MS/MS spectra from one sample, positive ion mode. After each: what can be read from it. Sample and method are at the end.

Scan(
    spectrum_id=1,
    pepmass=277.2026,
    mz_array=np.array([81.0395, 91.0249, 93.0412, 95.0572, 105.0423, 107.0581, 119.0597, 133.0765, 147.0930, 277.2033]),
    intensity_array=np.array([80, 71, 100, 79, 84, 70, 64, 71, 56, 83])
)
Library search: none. Formula: undetermined. By mass alone: 119.0597 C7H7N2+. Elutes at 4.5 min.

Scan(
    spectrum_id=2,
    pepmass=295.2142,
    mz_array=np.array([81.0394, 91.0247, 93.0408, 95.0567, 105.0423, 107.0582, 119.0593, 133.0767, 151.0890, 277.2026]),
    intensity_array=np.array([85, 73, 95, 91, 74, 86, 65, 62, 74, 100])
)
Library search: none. Formula: undetermined. Precursor loses H2O to 277.2026. Elutes at 4.6 min.

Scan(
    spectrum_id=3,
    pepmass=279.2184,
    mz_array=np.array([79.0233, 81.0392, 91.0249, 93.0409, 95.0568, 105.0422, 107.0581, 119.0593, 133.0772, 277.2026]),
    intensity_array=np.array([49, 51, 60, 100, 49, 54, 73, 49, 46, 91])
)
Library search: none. Formula: undetermined. Elutes at 4.6 min.

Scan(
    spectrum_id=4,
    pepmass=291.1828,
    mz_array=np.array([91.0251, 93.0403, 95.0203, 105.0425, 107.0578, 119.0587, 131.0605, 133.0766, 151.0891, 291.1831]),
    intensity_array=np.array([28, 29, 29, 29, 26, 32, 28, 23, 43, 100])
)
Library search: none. Formula: undetermined. By mass alone: 131.0605 C8H7N2+. Elutes at 4.7 min.

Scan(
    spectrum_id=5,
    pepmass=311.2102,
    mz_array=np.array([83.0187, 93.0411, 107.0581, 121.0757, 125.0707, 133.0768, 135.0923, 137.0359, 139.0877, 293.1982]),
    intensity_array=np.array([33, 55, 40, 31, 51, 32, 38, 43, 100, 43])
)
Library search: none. Formula: undetermined. Precursor loses H2O to 293.1982. By mass alone: 121.0757 C7H9N2+. Elutes at 4.8 min.

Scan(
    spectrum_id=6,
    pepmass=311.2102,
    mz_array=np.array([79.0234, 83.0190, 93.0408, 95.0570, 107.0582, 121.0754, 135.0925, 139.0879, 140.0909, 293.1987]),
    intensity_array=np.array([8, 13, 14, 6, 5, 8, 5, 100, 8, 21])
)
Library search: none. Formula: undetermined. Precursor loses H2O to 293.1987. By mass alone: 121.0754 C7H9N2+. Elutes at 4.8 min.

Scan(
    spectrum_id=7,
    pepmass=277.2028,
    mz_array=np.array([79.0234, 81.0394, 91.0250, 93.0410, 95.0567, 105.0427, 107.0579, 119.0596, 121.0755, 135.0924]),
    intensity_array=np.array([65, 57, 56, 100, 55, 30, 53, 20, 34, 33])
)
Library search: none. Formula: undetermined. By mass alone: 121.0755 C7H9N2+, 119.0596 C7H7N2+. Elutes at 4.9 min.

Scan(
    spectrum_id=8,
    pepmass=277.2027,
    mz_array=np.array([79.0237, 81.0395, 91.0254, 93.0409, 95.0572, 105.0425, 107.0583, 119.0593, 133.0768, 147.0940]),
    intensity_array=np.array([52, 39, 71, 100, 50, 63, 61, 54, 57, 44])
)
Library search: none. Formula: undetermined. Elutes at 4.9 min.

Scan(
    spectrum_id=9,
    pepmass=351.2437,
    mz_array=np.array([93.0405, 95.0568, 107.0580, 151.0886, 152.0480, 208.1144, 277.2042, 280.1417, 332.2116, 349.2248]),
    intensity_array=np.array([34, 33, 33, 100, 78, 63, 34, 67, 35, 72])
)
Ion formula probably C23H31N2O+. This scan alone may not settle the call. Some main peaks are unassigned, so the spectrum may be mixed. Elutes at 4.9 min.

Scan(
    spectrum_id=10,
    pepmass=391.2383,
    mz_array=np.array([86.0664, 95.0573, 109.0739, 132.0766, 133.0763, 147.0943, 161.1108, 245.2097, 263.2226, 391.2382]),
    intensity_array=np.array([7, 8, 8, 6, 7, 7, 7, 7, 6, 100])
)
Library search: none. Formula: undetermined. By mass alone: 133.0763 C8H9N2+. Elutes at 5.0 min.

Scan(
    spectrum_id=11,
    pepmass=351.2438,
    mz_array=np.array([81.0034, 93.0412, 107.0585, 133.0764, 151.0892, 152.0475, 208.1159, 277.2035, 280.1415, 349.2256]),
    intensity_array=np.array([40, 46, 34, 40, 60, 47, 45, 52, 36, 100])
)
Ion formula probably C23H31N2O+. This scan alone may not settle the call. Some main peaks are unassigned, so the spectrum may be mixed. Elutes at 5.0 min.

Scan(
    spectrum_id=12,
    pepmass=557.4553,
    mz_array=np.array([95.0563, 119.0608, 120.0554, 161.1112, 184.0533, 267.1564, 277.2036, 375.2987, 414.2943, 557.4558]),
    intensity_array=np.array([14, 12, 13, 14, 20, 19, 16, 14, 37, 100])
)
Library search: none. Formula: undetermined. By mass alone: 120.0554 C6H6N3+, 119.0608 C7H7N2+. Elutes at 5.0 min.

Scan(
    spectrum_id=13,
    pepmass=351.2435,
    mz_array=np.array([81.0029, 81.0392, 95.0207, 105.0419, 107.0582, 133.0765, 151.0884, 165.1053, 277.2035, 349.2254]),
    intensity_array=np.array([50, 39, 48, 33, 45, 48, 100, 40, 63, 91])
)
Ion formula probably C23H31N2O+. This scan alone may not settle the call. Some main peaks are unassigned, so the spectrum may be mixed. Elutes at 5.0 min.

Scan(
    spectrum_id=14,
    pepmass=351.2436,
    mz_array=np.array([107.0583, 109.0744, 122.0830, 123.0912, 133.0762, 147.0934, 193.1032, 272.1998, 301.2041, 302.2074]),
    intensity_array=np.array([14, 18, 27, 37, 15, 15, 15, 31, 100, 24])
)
Ion formula probably C23H31N2O+. This scan alone may not settle the call. Some main peaks are unassigned, so the spectrum may be mixed. Elutes at 5.0 min.

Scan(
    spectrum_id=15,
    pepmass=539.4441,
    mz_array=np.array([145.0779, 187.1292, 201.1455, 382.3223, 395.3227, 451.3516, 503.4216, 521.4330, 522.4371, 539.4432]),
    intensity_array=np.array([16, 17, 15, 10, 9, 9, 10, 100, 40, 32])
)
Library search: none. Formula: undetermined. Precursor loses H2O to 521.4330. Elutes at 5.0 min.

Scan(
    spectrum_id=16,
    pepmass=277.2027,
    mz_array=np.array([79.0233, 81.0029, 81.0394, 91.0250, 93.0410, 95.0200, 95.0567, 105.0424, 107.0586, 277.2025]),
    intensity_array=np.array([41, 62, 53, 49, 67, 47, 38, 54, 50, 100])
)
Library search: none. Formula: undetermined. Elutes at 5.2 min.

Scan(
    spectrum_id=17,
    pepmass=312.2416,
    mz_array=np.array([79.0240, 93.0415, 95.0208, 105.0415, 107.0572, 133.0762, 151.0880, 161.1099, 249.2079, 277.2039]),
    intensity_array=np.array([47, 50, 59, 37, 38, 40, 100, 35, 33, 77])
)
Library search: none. Formula: undetermined. Precursor loses H2O + NH3 to 277.2039. By mass alone: 133.0762 C8H9N2+. Elutes at 5.3 min.

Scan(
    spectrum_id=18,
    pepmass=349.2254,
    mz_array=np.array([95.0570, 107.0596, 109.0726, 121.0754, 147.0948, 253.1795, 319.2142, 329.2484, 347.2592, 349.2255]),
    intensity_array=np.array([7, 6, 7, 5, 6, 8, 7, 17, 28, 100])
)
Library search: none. Formula: undetermined. Precursor loses CH2O to 319.2142. By mass alone: 121.0754 C7H9N2+, 107.0596 C6H7N2+. Elutes at 5.3 min.

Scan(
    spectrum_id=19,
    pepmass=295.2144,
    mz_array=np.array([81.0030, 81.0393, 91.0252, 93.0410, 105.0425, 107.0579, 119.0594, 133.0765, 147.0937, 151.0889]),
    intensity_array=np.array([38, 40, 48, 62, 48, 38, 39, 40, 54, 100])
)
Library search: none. Formula: undetermined. Elutes at 5.3 min.

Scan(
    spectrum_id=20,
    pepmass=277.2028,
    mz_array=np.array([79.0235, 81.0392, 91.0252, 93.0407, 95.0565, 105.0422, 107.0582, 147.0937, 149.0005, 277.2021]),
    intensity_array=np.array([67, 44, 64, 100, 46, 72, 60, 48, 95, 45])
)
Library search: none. Formula: undetermined. Elutes at 5.3 min.

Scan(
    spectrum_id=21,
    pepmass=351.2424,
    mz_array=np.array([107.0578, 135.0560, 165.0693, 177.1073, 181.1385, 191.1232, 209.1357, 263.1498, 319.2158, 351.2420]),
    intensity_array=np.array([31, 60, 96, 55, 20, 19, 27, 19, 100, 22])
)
Ion formula probably C23H31N2O+. This scan alone may not settle the call. Elutes at 5.3 min.

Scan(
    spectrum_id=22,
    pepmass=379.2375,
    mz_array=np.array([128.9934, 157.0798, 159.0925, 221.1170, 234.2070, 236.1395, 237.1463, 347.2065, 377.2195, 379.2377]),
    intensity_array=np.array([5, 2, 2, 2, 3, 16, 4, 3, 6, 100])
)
Ion formula probably C22H32N2NaO2+. This ion alone may not settle the call. Elutes at 5.3 min.

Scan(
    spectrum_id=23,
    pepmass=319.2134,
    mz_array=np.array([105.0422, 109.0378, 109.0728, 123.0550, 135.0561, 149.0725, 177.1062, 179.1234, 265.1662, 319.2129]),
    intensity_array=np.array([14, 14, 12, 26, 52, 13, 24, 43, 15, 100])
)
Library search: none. Formula: undetermined. Elutes at 5.4 min.

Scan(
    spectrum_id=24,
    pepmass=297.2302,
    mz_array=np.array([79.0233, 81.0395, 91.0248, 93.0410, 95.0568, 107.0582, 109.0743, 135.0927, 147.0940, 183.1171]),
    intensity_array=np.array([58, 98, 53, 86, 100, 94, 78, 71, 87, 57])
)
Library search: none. Formula: undetermined. Elutes at 5.4 min.

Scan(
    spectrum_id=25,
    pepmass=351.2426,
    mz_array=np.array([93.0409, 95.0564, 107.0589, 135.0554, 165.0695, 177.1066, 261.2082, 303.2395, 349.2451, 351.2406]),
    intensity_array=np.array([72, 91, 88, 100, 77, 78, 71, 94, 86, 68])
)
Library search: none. Formula: undetermined. Precursor loses CH4S to 303.2395. Elutes at 5.4 min.

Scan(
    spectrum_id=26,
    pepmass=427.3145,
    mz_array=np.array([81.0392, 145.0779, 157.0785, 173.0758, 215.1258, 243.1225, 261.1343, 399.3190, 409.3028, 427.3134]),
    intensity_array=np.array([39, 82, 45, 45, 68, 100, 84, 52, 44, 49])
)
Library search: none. Formula: undetermined. Precursor loses H2O to 409.3028, CO to 399.3190. Elutes at 5.4 min.

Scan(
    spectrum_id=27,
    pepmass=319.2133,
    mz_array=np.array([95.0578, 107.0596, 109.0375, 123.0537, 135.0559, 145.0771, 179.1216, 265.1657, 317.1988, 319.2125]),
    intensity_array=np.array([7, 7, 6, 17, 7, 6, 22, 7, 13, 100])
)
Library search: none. Formula: undetermined. By mass alone: 107.0596 C6H7N2+. Elutes at 5.4 min.

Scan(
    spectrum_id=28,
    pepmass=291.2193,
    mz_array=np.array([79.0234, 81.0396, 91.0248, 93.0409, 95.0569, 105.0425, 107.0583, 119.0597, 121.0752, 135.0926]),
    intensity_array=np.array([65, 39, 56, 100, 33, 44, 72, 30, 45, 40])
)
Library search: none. Formula: undetermined. Elutes at 5.5 min.

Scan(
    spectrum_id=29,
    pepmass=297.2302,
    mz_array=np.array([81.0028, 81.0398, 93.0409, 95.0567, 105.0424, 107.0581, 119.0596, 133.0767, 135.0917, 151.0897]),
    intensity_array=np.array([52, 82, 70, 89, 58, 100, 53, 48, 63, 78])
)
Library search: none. Formula: undetermined. By mass alone: 135.0917 C8H11N2+, 119.0596 C7H7N2+. Elutes at 5.5 min.

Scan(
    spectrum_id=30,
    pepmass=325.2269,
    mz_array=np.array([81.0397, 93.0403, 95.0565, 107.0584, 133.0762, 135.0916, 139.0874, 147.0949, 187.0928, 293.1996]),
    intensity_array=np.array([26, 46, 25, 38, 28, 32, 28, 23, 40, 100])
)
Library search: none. Formula: undetermined. Precursor loses CH4O to 293.1996. By mass alone: 139.0874 C7H11N2O+, 135.0916 C8H11N2+, 133.0762 C8H9N2+. Elutes at 5.5 min.

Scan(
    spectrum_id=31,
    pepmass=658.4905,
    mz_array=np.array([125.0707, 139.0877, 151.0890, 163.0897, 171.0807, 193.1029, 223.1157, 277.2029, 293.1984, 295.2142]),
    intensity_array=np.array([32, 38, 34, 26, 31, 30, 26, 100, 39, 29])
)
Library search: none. Formula: undetermined. Elutes at 5.5 min.

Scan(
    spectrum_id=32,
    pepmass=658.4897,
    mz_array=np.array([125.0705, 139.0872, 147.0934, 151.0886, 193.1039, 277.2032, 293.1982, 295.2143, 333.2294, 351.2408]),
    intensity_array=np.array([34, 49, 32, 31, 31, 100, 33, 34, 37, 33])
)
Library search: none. Formula: undetermined. By mass alone: 139.0872 C7H11N2O+. Elutes at 5.5 min.

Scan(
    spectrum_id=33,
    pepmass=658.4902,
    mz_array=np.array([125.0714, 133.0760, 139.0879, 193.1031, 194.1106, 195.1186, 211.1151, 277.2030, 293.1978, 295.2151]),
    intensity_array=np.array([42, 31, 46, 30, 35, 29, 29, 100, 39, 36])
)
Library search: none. Formula: undetermined. By mass alone: 133.0760 C8H9N2+, 125.0714 C6H9N2O+. Elutes at 5.5 min.

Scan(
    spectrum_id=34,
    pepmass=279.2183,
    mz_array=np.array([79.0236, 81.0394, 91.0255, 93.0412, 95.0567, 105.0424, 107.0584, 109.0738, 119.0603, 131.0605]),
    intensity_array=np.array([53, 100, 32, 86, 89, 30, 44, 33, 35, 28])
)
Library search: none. Formula: undetermined. By mass alone: 119.0603 C7H7N2+. Elutes at 5.6 min.

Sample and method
Species named by the depositors: Several mushrooms species
Acquired on: impact HD
Setting: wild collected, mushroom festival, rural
Extract: methanol
Material: mushroom fruiting body tissue
Title: Mount Pisgah Mushrooms 2019 Samples
Repository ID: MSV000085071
